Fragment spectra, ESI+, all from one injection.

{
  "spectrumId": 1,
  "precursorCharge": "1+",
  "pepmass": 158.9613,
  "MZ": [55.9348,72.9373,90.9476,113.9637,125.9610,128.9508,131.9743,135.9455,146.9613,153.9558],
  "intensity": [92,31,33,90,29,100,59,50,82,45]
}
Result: Likely inorganic or metal-containing ion. Estimated probability 0.80. Retention 0.1 min.

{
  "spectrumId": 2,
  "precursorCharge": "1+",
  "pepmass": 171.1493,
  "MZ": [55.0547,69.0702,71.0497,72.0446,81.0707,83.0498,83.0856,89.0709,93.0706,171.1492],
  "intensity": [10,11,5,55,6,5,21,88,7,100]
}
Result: [M+H]+ of C9H18N2O; best candidate, uncertain: 3-Cyclohexyl-1,1-dimethylurea, CN(C)C(=O)NC1CCCCC1. Estimated probability 0.54. Retention 0.1 min.
Structure candidates for C9H18N2O [M+H]+, most likely first: 3-Cyclohexyl-1,1-dimethylurea, CN(C)C(=O)NC1CCCCC1: 0.54; not listed: 0.46

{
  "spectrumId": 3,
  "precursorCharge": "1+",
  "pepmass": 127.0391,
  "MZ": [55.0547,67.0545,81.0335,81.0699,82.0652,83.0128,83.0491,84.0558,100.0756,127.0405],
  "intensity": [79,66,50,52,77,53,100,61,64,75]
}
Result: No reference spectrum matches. No confident formula. Precursor loses CO2 to 83.0491, CH2O2 to 81.0335. By mass alone: 83.0128 C4H3O2+, 67.0545 C5H7+, 55.0547 C4H7+. Retention 0.1 min.

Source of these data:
Organism or sample type: Mus musculus
Acquired on: Q-Exactive
Preparation in this study: Portal vein blood, C18 reversed-phase LC-MS in positive mode on a Q-Exactive.
Sample: time: 4 weeks; method: C18 reversed-phase, positive mode, Q-Exactive; latitude and longitude as deposited: 32.84 N, 117.26 W; genotype: LDLR knockout; medium: high-fat diet; treatment: air (control); material: portal vein blood
Project: Mouse Blood Metabolites
Tags: Mouse, Blood
